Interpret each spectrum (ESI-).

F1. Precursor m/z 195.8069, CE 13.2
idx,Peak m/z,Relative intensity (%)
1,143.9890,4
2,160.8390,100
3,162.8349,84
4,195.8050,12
Likely inorganic or metal-containing ion. Estimated probability 0.80. Observed at 7.5 min.

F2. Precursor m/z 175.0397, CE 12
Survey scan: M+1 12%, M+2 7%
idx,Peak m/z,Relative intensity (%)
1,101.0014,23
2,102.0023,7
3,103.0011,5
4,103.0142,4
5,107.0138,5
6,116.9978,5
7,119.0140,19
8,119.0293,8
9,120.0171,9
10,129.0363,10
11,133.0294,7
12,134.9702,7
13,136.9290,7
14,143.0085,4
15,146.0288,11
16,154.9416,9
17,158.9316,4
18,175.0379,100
Best ion formula, uncertain: C10H7O3-. This scan alone may not settle the call. Observed at 7.5 min.

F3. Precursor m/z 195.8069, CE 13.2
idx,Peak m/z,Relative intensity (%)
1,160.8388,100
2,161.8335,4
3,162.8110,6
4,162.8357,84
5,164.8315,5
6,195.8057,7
Likely inorganic or metal-containing ion. Estimated probability 0.80. Observed at 7.7 min.

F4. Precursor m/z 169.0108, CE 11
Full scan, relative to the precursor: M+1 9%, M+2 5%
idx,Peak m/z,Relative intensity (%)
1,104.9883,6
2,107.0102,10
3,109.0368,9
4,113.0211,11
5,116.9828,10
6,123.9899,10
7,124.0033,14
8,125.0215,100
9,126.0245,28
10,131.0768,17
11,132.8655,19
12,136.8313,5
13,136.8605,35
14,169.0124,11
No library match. No formula scored well. Neutral losses: CO2 to 125.0215, CH3NO to 123.9899. Observed at 7.8 min.

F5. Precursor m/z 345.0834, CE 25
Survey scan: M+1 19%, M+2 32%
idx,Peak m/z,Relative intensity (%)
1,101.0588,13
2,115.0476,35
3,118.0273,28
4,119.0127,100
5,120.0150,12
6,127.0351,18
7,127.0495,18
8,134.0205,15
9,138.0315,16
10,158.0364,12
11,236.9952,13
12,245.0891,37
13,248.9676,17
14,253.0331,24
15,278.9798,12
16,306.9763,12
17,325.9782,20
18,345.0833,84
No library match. No formula scored well. By mass alone: 127.0495 C5H7N2O2-. Observed at 7.9 min.

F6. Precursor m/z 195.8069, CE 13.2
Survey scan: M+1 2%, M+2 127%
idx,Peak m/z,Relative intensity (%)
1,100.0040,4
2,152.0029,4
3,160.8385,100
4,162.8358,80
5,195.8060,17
Likely inorganic or metal-containing ion. Estimated probability 0.80. Observed at 8.0 min.

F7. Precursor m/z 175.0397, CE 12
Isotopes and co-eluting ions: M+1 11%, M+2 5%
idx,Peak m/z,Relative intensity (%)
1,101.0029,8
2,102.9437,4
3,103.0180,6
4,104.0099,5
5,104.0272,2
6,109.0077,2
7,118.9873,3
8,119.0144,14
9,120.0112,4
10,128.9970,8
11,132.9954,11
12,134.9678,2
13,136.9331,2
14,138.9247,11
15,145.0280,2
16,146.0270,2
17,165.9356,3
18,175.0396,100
Best ion formula, uncertain: C10H7O3-. This scan alone may not settle the call. Observed at 8.1 min.

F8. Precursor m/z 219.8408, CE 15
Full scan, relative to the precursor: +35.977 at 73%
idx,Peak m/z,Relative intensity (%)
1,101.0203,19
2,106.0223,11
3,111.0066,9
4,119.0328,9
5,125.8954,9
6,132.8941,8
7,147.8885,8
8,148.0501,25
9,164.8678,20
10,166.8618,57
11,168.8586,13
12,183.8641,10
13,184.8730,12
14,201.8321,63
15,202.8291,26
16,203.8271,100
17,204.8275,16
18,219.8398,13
Likely inorganic or metal-containing ion. Estimated probability 0.80. Observed at 8.2 min.

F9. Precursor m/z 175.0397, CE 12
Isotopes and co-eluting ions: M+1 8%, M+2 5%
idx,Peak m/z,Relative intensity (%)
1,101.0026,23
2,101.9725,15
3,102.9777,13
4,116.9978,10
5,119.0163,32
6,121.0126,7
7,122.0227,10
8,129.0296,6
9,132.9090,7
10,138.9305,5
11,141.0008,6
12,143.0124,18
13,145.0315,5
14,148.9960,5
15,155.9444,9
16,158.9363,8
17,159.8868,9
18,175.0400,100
Best ion formula, uncertain: C10H7O3-. This scan alone may not settle the call. Observed at 8.2 min.

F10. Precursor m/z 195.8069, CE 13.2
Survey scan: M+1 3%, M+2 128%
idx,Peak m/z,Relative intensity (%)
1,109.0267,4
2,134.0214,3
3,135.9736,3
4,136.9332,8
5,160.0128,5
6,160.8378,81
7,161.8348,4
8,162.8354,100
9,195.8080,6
Likely inorganic or metal-containing ion. Estimated probability 0.80. Observed at 8.3 min.

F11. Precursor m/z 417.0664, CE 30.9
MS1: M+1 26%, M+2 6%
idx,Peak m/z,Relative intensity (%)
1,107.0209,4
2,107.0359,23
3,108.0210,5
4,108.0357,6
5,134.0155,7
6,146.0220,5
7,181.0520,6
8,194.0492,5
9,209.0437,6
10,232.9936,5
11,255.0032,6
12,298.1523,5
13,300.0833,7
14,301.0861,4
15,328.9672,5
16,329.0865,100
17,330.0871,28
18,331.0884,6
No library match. Ranked ion formulas (unconfirmed): C18H17N4O4S2- (92% of fragment height). Observed at 8.3 min.

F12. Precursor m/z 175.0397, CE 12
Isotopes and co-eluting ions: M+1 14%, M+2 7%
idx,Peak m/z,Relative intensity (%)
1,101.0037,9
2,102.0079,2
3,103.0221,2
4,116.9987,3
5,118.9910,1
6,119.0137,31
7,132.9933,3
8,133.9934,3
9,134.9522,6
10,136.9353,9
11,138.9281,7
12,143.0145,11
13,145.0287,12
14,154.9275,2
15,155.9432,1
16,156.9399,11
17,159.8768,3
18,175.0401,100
Best ion formula, uncertain: C10H7O3-. This scan alone may not settle the call. Observed at 8.4 min.

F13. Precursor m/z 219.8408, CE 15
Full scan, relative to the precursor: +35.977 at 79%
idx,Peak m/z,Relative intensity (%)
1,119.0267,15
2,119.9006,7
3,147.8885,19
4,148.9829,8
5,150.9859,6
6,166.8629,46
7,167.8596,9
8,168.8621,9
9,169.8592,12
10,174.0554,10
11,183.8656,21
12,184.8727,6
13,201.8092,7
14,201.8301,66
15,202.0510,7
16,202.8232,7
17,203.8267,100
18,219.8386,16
Likely inorganic or metal-containing ion. Estimated probability 0.80. Observed at 8.5 min.

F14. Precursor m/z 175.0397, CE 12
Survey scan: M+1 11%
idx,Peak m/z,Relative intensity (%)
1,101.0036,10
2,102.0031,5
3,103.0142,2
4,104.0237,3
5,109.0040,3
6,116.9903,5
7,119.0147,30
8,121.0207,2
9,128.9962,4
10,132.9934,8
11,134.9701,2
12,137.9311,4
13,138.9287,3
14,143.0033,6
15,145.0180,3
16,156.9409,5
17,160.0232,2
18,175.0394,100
Best ion formula, uncertain: C10H7O3-. This scan alone may not settle the call. Observed at 8.6 min.

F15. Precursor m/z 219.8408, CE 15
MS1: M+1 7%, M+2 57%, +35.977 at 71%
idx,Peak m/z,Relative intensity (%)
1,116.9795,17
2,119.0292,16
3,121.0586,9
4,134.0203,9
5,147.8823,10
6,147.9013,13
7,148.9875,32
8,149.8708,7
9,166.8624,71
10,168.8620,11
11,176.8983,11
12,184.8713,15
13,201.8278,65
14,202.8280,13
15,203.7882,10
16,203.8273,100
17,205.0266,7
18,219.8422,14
Likely inorganic or metal-containing ion. Estimated probability 0.80. Observed at 8.7 min.

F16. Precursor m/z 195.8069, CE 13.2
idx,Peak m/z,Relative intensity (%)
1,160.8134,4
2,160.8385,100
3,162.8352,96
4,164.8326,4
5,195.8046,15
Likely inorganic or metal-containing ion. Estimated probability 0.80. Observed at 8.8 min.

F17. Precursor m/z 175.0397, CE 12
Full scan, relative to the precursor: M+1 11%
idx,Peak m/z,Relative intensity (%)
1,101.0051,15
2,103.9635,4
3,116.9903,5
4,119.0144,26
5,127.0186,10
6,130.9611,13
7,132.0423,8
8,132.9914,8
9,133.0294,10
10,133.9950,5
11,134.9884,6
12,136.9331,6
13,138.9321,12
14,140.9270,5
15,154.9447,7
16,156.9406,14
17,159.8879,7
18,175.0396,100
Best ion formula, uncertain: C10H7O3-. This scan alone may not settle the call. Observed at 8.9 min.

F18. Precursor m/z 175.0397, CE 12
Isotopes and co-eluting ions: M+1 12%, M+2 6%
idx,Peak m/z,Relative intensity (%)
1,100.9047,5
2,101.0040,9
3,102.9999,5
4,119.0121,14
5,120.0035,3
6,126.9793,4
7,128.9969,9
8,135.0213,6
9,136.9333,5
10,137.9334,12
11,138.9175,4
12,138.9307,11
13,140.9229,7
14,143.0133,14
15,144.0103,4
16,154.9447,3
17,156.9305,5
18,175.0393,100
Best ion formula, uncertain: C10H7O3-. This scan alone may not settle the call. Observed at 9.1 min.

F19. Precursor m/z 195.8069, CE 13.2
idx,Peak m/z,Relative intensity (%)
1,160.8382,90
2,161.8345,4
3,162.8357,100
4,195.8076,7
Likely inorganic or metal-containing ion. Estimated probability 0.80. Observed at 9.1 min.

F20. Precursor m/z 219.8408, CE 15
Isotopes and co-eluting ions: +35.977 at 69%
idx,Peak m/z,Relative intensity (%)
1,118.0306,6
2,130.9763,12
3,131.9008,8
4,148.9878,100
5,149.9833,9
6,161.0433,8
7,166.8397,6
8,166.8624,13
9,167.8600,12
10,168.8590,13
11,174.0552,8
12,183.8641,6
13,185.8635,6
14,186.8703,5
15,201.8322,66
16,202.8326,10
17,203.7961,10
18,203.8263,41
Likely inorganic or metal-containing ion. Estimated probability 0.80. Observed at 9.2 min.

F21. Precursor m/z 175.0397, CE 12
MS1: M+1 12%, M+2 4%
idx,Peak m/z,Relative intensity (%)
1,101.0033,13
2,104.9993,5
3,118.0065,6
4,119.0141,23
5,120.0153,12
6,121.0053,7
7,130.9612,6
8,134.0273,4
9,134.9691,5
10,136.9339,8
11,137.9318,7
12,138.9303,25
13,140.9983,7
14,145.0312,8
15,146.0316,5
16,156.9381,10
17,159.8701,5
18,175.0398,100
Best ion formula, uncertain: C10H7O3-. This scan alone may not settle the call. Observed at 9.2 min.

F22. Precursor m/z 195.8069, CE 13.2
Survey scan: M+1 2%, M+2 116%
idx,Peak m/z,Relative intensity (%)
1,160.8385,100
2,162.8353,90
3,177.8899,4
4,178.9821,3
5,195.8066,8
Likely inorganic or metal-containing ion. Estimated probability 0.80. Observed at 9.3 min.

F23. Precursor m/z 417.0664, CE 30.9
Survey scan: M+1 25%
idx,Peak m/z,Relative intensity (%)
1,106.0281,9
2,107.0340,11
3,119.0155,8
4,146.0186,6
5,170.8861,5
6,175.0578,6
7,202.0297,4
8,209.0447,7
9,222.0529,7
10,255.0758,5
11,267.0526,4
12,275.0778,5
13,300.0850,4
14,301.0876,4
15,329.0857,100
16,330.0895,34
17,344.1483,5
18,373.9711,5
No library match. Ranked ion formulas (unconfirmed): C18H17N4O4S2- (85% of fragment height). Observed at 9.3 min.

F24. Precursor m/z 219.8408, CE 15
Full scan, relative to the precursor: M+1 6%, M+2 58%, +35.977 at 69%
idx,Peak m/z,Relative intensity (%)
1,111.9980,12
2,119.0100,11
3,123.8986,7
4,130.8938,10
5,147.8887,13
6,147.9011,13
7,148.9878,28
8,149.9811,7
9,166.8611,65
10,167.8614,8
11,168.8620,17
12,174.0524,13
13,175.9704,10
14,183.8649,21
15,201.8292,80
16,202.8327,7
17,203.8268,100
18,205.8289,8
Likely inorganic or metal-containing ion. Estimated probability 0.80. Observed at 9.3 min.

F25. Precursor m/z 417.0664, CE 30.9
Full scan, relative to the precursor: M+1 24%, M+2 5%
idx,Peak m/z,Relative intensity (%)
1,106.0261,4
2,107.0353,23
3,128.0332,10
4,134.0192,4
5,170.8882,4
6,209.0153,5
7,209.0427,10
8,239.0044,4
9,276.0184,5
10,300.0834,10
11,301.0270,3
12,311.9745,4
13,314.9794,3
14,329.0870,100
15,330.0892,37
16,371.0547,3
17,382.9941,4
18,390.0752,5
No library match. Ranked ion formulas (unconfirmed): C18H17N4O4S2- (83% of fragment height). Observed at 9.4 min.

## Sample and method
Organism: Homo sapiens
Mass spectrometer: Agilent 6550 QTOF
Preparation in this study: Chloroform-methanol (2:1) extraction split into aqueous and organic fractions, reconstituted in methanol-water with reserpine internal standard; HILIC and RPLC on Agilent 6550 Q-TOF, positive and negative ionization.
Method: HILIC negative mode
Material: follicular fluid
Clinical group: unexplained infertility
Run details: sample source: Follicular fluid; fertility status: UI
Project: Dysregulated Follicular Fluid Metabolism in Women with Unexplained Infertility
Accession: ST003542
